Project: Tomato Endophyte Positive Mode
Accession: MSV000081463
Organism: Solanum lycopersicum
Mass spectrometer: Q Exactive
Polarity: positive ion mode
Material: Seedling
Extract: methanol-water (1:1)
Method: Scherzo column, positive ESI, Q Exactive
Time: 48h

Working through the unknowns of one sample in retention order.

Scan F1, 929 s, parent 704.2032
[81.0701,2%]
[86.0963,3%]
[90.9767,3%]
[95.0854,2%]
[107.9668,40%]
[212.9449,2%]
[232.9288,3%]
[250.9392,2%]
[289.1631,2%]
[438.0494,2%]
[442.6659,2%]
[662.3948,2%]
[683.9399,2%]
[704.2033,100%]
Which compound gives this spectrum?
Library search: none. No formula scored well. Small ions: 95.0854 C7H11+, 86.0963 C5H12N+, 81.0701 C6H9+.

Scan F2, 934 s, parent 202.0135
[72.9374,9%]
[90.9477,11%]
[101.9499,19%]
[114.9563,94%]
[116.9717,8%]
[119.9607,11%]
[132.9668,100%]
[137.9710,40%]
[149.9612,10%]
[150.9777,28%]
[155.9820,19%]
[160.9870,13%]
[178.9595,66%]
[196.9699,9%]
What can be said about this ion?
Likely inorganic or metal-containing ion.

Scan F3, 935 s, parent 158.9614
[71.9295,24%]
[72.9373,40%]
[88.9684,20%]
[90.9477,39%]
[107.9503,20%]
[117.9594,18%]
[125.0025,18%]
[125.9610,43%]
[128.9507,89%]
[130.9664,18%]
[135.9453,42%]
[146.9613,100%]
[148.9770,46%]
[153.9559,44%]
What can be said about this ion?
Likely inorganic or metal-containing ion.

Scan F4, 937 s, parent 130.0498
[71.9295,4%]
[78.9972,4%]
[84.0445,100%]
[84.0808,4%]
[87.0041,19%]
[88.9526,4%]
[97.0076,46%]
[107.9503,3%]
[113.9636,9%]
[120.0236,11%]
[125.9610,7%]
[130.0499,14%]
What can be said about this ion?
Ion C5H8NO3+, likely [M+H]+ of C5H7NO3; structure open. Likely class: Carboxylic acids and derivatives.
Annotated peaks: 84.0445 C4H6NO+ (loss of CH2O2) | 130.0499 C5H8NO3+ (precursor)
Ranked candidates: 0.16 Pyroglutamic acid, O=C1CCC(C(=O)O)N1 as [M+H]+ | 0.12 glutamic acid, NC(CCC(=O)O)C(=O)O as [M+H-H2O]+ | 0.04 4-Oxoproline, O=C1CNC(C(=O)O)C1 as [M+H]+ | 0.68 none of these

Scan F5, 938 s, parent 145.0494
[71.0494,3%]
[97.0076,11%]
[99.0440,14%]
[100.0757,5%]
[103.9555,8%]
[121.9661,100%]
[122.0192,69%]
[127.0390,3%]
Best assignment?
The ion is C6H9O4+. This scan alone may not settle the call. Much of the strong signal is not assigned to this ion.

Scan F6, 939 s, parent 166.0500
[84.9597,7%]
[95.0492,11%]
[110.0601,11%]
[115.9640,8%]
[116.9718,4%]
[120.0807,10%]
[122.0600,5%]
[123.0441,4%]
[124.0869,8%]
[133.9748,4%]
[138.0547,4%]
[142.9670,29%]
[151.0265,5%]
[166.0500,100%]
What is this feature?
Ion C8H8NO3+, likely [M+H]+ of C8H7NO3; structure open.

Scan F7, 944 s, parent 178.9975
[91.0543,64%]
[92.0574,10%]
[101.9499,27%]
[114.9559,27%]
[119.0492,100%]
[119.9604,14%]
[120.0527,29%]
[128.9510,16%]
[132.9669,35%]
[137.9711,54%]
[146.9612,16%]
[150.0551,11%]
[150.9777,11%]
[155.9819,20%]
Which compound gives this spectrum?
Likely inorganic or metal-containing ion.

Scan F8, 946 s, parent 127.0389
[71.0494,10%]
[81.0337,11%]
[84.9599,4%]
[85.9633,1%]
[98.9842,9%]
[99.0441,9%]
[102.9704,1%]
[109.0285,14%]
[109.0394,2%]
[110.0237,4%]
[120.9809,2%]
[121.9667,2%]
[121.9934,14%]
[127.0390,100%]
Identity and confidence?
The ion is C6H7O3+. This scan alone may not settle the call.
Annotated peaks: 71.0494 C4H7O+ (loss of C2O2) | 81.0337 C5H5O+ (loss of CH2O2) | 99.0441 C5H7O2+ (loss of CO) | 109.0285 C6H5O2+ (loss of H2O) | 127.0390 C6H7O3+ (precursor)

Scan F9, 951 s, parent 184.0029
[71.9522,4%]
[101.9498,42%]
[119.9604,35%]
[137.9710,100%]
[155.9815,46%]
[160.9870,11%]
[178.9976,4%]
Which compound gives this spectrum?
Likely inorganic or metal-containing ion.

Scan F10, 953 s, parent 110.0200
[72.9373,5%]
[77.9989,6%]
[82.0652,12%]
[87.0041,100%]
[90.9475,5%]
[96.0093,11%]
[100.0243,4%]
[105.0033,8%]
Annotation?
Reads as magnesium adduct ion (MgC2H4N3O+).

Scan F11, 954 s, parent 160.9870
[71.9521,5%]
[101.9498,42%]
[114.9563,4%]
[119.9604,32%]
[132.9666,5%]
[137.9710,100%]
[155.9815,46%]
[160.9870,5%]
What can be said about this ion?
Likely inorganic or metal-containing ion.

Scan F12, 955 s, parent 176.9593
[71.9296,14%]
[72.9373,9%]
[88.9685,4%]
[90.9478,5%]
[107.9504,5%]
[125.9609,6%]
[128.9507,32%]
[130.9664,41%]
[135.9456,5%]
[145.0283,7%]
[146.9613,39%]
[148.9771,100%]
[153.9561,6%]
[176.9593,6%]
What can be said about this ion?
Likely inorganic or metal-containing ion.

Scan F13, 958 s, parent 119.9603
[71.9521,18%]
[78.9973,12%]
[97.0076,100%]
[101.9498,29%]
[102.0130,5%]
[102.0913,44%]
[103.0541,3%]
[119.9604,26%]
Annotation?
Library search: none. No formula scored well. Losses from the precursor: H2O to 101.9498.
